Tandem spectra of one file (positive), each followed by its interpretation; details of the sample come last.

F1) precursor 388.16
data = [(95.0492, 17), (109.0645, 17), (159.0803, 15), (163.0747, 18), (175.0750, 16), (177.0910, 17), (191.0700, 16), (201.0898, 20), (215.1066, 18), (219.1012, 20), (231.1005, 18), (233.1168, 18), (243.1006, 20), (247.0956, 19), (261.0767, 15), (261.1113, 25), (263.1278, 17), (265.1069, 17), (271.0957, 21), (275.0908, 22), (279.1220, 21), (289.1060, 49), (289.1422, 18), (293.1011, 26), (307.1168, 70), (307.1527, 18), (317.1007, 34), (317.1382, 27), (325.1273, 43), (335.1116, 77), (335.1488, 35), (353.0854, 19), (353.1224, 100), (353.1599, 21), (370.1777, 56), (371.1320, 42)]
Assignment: Fragments with one fitting formula: 109.0645 C7H9O+, 95.0492 C6H7O+. Formula: undetermined. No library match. Eluted at 221 s.

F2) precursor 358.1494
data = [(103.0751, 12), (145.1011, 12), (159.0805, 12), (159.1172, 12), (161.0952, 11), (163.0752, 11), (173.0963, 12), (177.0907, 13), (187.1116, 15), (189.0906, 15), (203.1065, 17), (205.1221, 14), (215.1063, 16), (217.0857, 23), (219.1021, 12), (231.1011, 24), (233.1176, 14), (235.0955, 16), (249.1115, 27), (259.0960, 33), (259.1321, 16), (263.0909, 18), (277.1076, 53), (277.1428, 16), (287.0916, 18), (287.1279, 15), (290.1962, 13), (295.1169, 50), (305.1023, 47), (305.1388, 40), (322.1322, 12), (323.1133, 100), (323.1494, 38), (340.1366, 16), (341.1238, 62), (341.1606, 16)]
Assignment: Fragments with one fitting formula: 103.0751 C5H11O2+. Formula: undetermined. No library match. Eluted at 226 s.

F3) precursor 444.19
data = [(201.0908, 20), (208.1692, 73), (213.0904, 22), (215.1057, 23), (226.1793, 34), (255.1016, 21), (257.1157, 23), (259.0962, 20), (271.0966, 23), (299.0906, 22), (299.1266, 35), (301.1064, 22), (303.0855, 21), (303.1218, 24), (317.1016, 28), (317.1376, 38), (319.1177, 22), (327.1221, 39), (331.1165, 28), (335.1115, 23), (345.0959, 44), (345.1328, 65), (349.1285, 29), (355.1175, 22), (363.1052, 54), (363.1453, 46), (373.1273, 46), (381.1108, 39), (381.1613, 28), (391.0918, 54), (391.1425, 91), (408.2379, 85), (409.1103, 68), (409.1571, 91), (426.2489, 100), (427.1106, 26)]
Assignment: Formula: undetermined. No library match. Eluted at 218 s.

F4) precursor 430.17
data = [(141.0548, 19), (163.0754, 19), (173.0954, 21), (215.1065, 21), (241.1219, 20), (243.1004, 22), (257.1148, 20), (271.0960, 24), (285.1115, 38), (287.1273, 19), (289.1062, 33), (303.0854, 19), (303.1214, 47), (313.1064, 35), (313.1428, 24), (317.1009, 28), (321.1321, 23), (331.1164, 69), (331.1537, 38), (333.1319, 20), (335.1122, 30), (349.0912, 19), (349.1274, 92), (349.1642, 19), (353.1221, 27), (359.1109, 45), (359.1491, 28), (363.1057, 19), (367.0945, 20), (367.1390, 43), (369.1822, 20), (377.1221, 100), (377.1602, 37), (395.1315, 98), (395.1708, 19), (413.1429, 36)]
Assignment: Fragments with one fitting formula: 173.0954 C12H13O+, 141.0548 C7H9O3+. Formula: undetermined. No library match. Eluted at 227 s.

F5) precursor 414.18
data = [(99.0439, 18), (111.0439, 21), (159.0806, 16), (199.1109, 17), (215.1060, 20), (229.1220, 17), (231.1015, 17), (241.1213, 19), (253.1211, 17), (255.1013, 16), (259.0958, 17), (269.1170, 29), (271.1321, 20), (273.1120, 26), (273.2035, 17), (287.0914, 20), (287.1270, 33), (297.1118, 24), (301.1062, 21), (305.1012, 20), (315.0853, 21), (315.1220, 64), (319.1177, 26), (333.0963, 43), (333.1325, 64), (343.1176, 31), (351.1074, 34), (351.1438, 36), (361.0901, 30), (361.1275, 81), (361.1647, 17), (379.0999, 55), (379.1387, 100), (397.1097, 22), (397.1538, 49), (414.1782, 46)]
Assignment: Likely metal adduct ion. Eluted at 217 s.

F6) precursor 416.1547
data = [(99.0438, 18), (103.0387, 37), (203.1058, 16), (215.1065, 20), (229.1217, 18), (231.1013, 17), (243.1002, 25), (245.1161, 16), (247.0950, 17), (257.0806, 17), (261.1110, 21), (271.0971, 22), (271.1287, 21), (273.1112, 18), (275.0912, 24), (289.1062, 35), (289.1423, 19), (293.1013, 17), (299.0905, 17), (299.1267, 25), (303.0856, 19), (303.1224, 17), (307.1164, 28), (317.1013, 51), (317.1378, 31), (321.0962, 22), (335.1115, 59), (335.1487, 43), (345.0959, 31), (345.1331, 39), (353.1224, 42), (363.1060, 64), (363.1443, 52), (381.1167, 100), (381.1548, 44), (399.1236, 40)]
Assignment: Fragments with one fitting formula: 103.0387 C4H7O3+, 99.0438 C5H7O2+. Formula: undetermined. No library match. Eluted at 219 s.

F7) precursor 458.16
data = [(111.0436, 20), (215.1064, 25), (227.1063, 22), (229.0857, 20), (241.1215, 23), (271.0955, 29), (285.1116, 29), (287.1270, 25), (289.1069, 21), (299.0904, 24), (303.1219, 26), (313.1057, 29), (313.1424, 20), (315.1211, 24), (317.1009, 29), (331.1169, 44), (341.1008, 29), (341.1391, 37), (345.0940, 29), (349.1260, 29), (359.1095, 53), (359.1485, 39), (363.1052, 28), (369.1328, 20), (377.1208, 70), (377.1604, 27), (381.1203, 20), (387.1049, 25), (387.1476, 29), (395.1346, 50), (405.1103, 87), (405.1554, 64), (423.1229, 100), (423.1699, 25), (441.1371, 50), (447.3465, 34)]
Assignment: Likely metal adduct ion. Eluted at 218 s.

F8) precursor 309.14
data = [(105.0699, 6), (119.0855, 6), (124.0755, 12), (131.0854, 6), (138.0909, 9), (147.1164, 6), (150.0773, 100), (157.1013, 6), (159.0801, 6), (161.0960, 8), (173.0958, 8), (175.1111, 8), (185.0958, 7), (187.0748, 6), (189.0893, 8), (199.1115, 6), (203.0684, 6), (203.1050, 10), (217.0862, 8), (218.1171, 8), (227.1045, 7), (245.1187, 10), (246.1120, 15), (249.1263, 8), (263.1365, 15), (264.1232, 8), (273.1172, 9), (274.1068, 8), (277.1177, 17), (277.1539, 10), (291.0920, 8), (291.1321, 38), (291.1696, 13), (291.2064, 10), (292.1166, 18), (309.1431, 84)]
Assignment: Fragments with one fitting formula: 157.1013 C12H13+, 150.0773 C6H8N5+, 138.0909 C8H12NO+, 131.0854 C10H11+, 124.0755 C7H10NO+, 119.0855 C9H11+, 105.0699 C8H9+. Formula: undetermined. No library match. Eluted at 221 s.

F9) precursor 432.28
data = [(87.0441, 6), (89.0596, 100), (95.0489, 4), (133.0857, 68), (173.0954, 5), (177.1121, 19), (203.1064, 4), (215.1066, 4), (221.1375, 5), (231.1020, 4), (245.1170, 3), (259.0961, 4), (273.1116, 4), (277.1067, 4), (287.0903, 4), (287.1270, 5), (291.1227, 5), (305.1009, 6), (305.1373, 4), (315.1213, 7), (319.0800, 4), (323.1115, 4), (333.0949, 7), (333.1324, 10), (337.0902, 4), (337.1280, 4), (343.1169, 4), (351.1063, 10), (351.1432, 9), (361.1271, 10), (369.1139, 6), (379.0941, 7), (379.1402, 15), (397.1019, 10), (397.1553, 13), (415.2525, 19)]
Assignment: Fragments with one fitting formula: 173.0954 C12H13O+, 133.0857 C6H13O3+, 89.0596 C4H9O2+, 87.0441 C4H7O2+. Formula: undetermined. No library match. Eluted at 222 s.

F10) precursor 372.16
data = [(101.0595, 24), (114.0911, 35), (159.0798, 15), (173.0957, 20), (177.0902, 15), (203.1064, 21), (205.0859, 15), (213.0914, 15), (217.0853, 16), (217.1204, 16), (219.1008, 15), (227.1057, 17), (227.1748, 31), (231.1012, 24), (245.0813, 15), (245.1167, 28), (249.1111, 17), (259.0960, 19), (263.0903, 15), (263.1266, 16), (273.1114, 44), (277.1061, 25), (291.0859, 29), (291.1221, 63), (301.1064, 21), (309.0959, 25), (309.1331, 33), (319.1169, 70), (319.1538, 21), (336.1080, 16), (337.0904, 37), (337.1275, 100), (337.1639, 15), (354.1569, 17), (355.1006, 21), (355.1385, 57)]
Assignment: Likely metal adduct ion. Eluted at 220 s.

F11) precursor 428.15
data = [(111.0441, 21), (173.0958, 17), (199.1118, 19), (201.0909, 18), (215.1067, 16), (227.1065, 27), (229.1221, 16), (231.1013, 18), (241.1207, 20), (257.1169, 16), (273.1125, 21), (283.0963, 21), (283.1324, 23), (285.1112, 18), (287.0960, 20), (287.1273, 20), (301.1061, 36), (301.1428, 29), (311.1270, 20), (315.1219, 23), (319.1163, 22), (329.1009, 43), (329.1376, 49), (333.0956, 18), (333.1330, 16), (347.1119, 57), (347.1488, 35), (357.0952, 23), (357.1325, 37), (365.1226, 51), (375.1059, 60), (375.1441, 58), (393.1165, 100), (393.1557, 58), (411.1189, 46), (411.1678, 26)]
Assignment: Fragments with one fitting formula: 111.0441 C6H7O2+. Formula: undetermined. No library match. Eluted at 219 s.

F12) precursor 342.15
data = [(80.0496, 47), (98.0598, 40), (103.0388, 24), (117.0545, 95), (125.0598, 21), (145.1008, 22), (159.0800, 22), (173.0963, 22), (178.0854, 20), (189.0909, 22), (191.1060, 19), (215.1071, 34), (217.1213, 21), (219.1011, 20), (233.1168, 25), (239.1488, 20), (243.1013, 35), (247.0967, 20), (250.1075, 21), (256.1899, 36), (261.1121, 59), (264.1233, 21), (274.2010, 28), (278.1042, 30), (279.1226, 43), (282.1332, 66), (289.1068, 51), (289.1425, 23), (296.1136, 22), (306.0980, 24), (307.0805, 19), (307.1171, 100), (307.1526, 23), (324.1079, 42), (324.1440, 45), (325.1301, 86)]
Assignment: Fragments with one fitting formula: 125.0598 C7H9O2+, 117.0545 C5H9O3+, 103.0388 C4H7O3+, 98.0598 C5H8NO+, 80.0496 C5H6N+. Formula: undetermined. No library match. Eluted at 219 s.

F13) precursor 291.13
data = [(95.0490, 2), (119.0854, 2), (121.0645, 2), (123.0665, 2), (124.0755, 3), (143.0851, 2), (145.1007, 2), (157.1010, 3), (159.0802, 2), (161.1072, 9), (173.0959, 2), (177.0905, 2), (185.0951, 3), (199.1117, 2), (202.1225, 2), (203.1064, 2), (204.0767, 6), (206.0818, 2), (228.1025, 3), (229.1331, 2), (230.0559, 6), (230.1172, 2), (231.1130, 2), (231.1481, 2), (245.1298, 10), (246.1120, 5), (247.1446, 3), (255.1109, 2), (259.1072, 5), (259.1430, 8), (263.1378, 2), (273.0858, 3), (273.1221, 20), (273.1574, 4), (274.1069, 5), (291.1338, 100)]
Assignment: Fragments with one fitting formula: 161.1072 C10H13N2+, 124.0755 C7H10NO+, 123.0665 C5H7N4+, 121.0645 C8H9O+, 119.0854 C9H11+, 95.0490 C6H7O+. Formula: undetermined. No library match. Eluted at 218 s.

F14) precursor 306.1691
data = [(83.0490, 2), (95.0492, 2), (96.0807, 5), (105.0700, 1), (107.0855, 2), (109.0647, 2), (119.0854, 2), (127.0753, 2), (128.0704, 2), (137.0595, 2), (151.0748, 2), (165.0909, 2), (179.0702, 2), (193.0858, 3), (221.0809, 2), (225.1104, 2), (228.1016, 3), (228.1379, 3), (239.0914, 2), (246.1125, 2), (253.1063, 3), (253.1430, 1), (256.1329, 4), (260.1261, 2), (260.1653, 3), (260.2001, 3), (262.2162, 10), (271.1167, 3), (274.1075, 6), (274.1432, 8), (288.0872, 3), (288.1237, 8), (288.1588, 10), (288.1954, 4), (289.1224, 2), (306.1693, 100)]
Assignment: Fragments with one fitting formula: 165.0909 C10H13O2+, 137.0595 C8H9O2+, 128.0704 C6H10NO2+, 127.0753 C7H11O2+, 119.0854 C9H11+, 109.0647 C7H9O+, 107.0855 C8H11+, 105.0700 C8H9+, 96.0807 C6H10N+, 95.0492 C6H7O+, 83.0490 C5H7O+. Formula: undetermined. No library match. Eluted at 223 s.

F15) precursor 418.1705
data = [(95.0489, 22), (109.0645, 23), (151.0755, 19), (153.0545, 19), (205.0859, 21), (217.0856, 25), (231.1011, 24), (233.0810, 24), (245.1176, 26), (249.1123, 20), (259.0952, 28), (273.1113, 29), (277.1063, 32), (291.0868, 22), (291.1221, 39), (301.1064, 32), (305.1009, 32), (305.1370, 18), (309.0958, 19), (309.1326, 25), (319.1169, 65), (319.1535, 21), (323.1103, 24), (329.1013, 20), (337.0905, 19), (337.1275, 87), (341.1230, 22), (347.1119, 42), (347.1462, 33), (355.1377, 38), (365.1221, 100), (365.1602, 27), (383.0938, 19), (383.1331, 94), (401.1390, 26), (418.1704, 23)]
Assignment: Fragments with one fitting formula: 153.0545 C8H9O3+, 151.0755 C9H11O2+, 109.0645 C7H9O+, 95.0489 C6H7O+. Formula: undetermined. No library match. Eluted at 227 s.

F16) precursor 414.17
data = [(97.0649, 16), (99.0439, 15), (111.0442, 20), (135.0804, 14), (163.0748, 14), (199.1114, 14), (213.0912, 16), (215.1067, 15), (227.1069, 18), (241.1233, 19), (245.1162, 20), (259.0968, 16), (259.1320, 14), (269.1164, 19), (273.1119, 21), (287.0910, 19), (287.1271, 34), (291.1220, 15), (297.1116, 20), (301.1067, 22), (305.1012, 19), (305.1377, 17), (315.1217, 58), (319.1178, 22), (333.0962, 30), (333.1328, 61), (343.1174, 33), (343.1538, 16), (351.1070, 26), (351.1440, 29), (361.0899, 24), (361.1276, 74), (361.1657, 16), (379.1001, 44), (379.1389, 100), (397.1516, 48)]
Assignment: Likely metal adduct ion. A better scan would help confirm this. Eluted at 223 s.
